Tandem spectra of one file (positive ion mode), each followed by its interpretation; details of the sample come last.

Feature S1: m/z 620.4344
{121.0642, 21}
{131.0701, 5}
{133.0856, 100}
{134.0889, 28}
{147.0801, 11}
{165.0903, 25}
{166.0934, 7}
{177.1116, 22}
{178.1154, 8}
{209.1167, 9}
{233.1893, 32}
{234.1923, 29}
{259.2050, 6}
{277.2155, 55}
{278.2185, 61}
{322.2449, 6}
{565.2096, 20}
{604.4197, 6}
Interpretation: Small ions: 133.0856 C6H13O3+, 131.0701 C6H11O3+, 121.0642 C8H9O+. Possible markers: 133.0856 (polyethylene glycol unit). Observed at 12.0 min.

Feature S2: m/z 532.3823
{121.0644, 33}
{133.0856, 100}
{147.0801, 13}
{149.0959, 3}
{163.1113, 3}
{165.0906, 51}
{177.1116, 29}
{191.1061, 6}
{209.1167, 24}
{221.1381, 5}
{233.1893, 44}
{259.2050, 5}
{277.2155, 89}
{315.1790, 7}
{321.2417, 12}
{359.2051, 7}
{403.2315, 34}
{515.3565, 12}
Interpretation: Small ions: 133.0856 C6H13O3+, 121.0644 C8H9O+. Possible markers: 133.0856 (polyethylene glycol unit). Observed at 12.2 min.

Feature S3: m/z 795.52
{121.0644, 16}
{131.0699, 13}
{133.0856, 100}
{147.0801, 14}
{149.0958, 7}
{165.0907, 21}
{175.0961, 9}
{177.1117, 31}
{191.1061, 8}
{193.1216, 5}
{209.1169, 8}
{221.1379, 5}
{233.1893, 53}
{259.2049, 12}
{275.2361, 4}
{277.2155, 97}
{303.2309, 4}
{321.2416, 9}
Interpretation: Small ions: 149.0958 C10H13O+, 133.0856 C6H13O3+, 131.0699 C6H11O3+, 121.0644 C8H9O+. Possible markers: 133.0856 (polyethylene glycol unit). Observed at 12.3 min.

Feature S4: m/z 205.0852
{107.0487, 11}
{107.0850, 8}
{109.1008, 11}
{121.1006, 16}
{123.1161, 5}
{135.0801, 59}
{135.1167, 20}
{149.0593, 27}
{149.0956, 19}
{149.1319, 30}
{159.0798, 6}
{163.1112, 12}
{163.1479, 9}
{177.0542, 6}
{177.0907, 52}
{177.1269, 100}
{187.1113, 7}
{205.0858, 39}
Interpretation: Small ions: 149.0956 C10H13O+, 135.0801 C9H11O+, 107.0850 C8H11+, 107.0487 C7H7O+. Observed at 12.3 min.

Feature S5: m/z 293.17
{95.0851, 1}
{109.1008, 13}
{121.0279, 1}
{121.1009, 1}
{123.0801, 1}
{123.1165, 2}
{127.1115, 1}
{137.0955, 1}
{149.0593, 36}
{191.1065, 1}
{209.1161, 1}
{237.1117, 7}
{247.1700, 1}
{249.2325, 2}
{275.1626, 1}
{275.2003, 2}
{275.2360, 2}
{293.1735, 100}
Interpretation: Small ions: 109.1008 C8H13+. Observed at 12.4 min.

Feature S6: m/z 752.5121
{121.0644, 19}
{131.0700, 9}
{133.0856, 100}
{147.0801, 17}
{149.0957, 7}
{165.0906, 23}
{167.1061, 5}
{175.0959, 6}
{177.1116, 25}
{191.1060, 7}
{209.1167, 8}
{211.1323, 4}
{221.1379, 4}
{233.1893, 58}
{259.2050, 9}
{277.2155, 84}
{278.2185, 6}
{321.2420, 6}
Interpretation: Small ions: 149.0957 C10H13O+, 133.0856 C6H13O3+, 131.0700 C6H11O3+, 121.0644 C8H9O+. Possible markers: 133.0856 (polyethylene glycol unit). Observed at 12.4 min.

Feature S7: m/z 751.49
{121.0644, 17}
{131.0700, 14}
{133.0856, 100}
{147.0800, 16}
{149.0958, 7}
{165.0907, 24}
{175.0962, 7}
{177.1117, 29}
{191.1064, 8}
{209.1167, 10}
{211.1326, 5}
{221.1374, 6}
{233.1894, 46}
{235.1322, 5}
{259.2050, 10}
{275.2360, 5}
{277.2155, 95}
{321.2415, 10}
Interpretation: Small ions: 149.0958 C10H13O+, 133.0856 C6H13O3+, 131.0700 C6H11O3+, 121.0644 C8H9O+. Possible markers: 133.0856 (polyethylene glycol unit). Observed at 12.4 min.

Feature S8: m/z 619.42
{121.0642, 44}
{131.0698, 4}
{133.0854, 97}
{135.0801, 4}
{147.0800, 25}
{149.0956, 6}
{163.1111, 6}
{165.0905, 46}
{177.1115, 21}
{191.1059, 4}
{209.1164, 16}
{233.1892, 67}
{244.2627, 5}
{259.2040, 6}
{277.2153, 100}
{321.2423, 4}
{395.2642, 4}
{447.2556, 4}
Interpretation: Small ions: 163.1111 C11H15O+, 149.0956 C10H13O+, 133.0854 C6H13O3+, 121.0642 C8H9O+. Possible markers: 133.0854 (polyethylene glycol unit). Observed at 12.5 min.

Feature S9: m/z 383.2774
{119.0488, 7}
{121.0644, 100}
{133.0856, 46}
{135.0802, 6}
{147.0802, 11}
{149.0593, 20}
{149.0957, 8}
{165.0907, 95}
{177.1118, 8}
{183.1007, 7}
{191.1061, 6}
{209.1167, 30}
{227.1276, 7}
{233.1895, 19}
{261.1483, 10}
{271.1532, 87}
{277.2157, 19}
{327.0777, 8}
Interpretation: Small ions: 149.0957 C10H13O+, 135.0802 C9H11O+, 133.0856 C6H13O3+, 121.0644 C8H9O+. Possible markers: 133.0856 (polyethylene glycol unit). Observed at 12.5 min.

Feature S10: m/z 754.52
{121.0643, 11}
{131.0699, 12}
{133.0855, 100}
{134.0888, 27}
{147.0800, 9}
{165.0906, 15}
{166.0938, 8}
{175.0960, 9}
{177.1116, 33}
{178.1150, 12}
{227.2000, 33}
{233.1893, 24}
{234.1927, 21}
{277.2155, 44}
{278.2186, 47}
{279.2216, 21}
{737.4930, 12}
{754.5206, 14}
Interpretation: Small ions: 133.0855 C6H13O3+, 131.0699 C6H11O3+, 121.0643 C8H9O+. Possible markers: 133.0855 (polyethylene glycol unit). Observed at 12.6 min.

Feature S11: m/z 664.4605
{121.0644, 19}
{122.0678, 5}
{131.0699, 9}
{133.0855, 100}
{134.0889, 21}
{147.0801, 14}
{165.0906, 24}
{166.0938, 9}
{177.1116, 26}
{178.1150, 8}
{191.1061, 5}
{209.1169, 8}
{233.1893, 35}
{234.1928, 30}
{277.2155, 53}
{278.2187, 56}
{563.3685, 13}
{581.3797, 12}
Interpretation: Small ions: 133.0855 C6H13O3+, 131.0699 C6H11O3+, 121.0644 C8H9O+. Possible markers: 133.0855 (polyethylene glycol unit). Observed at 12.7 min.

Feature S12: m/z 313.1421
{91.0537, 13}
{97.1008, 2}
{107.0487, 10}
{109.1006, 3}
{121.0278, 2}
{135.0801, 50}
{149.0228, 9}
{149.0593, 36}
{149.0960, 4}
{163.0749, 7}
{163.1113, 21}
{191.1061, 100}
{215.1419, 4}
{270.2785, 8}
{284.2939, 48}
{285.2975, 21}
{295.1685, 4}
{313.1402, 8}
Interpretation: Small ions: 163.1113 C11H15O+, 135.0801 C9H11O+, 107.0487 C7H7O+, 91.0537 C7H7+. Observed at 12.7 min.

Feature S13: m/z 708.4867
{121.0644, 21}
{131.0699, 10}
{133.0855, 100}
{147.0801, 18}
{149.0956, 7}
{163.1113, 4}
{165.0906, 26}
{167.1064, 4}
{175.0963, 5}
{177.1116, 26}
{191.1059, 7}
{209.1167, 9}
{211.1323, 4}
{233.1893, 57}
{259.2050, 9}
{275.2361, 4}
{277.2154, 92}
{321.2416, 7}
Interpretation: Small ions: 149.0956 C10H13O+, 133.0855 C6H13O3+, 131.0699 C6H11O3+, 121.0644 C8H9O+. Possible markers: 133.0855 (polyethylene glycol unit). Observed at 12.9 min.

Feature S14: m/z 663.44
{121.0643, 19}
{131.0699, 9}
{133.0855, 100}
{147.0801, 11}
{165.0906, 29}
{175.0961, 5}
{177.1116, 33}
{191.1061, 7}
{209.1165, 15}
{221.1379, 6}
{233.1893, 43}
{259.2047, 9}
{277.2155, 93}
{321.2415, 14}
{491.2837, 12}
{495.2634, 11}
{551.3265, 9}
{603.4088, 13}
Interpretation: Small ions: 133.0855 C6H13O3+, 131.0699 C6H11O3+, 121.0643 C8H9O+. Possible markers: 133.0855 (polyethylene glycol unit). Observed at 12.9 min.

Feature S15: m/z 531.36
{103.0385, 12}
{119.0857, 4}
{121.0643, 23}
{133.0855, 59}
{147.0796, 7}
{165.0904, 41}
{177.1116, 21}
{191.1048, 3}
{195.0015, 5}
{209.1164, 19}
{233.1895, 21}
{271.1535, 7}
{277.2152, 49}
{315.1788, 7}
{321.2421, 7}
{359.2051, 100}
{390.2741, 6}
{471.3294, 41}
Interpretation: Small ions: 133.0855 C6H13O3+, 121.0643 C8H9O+, 103.0385 C4H7O3+. Possible markers: 133.0855 (polyethylene glycol unit). Observed at 12.9 min.

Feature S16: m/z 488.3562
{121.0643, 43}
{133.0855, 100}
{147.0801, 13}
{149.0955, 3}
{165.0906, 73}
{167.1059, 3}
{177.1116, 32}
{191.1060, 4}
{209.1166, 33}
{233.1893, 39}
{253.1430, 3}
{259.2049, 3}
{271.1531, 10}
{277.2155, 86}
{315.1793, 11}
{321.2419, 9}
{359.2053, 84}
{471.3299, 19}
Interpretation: Small ions: 133.0855 C6H13O3+, 121.0643 C8H9O+. Possible markers: 133.0855 (polyethylene glycol unit). Observed at 12.9 min.

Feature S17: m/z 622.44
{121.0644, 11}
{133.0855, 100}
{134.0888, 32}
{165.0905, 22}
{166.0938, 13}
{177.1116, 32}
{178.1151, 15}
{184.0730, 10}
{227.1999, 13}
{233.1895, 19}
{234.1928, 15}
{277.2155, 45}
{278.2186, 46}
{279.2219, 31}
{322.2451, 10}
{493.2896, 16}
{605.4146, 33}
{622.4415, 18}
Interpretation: Likely formula C32H58O10 ([M+NH4]+, ion C32H62NO10+). The selected precursor is its M+2 isotope peak. Observed at 13.1 min.

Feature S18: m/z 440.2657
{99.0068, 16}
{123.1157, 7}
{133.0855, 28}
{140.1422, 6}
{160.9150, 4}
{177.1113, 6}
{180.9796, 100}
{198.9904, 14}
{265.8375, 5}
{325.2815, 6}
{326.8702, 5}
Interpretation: Small ions: 133.0855 C6H13O3+, 99.0068 C4H3O3+. Possible markers: 133.0855 (polyethylene glycol unit). Observed at 13.2 min.

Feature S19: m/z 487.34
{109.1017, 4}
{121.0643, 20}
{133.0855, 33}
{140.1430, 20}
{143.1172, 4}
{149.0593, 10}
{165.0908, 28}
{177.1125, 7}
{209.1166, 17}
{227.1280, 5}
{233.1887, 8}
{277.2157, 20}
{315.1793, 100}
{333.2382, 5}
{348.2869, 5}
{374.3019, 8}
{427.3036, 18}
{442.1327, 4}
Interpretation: Small ions: 165.0908 C10H13O2+, 140.1430 C9H18N+, 133.0855 C6H13O3+, 121.0643 C8H9O+. Possible markers: 133.0855 (polyethylene glycol unit). Observed at 13.2 min.

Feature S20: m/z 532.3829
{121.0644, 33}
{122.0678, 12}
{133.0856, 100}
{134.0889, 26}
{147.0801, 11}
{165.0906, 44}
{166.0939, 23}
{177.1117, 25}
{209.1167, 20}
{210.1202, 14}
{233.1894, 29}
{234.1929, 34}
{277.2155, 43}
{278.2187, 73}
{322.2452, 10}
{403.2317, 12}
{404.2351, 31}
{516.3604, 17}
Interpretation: Small ions: 133.0856 C6H13O3+, 121.0644 C8H9O+. Possible markers: 133.0856 (polyethylene glycol unit). Observed at 13.3 min.

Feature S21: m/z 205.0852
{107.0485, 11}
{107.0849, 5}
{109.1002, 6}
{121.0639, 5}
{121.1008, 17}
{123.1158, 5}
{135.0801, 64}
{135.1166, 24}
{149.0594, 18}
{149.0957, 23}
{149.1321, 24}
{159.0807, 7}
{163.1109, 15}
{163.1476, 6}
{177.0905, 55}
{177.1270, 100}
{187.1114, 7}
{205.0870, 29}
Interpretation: Small ions: 149.0957 C10H13O+, 135.0801 C9H11O+. Observed at 13.4 min.

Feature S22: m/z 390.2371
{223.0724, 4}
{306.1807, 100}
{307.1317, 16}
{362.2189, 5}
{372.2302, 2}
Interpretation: Unassigned. Observed at 13.7 min.

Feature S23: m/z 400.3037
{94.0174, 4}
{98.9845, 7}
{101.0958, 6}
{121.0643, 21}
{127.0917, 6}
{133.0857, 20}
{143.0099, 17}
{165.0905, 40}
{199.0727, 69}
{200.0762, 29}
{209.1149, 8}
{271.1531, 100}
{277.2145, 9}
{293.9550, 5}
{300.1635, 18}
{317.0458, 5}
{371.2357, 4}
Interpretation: Small ions: 133.0857 C6H13O3+, 121.0643 C8H9O+, 101.0958 C6H13O+. Possible markers: 133.0857 (polyethylene glycol unit). Observed at 14.0 min.

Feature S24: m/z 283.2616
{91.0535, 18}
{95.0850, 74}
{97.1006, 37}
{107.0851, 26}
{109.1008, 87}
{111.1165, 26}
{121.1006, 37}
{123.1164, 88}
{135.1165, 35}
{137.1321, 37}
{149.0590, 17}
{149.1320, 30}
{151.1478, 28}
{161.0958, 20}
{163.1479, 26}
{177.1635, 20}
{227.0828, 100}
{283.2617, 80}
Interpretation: Small ions: 151.1478 C11H19+, 137.1321 C10H17+, 123.1164 C9H15+, 111.1165 C8H15+, 109.1008 C8H13+, 97.1006 C7H13+, 95.0850 C7H11+. Observed at 14.4 min.

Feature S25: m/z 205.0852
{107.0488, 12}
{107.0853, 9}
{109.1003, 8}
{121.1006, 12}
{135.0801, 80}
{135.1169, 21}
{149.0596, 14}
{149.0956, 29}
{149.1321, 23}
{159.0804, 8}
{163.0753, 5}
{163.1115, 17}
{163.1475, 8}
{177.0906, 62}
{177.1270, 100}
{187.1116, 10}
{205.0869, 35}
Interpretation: Small ions: 149.0956 C10H13O+, 135.0801 C9H11O+, 107.0853 C8H11+, 107.0488 C7H7O+. Observed at 14.5 min.

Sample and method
Organism: Homo sapiens
Instrument: LTQ Orbitrap Velos
Sample metadata: method: lipidomics, positive mode, HSS T3 column, LTQ Orbitrap Velos; time: 12 h; treatment: mock infection; material: primary human microvascular endothelial cells; extract: MPLEx chloroform phase (lipids)
Data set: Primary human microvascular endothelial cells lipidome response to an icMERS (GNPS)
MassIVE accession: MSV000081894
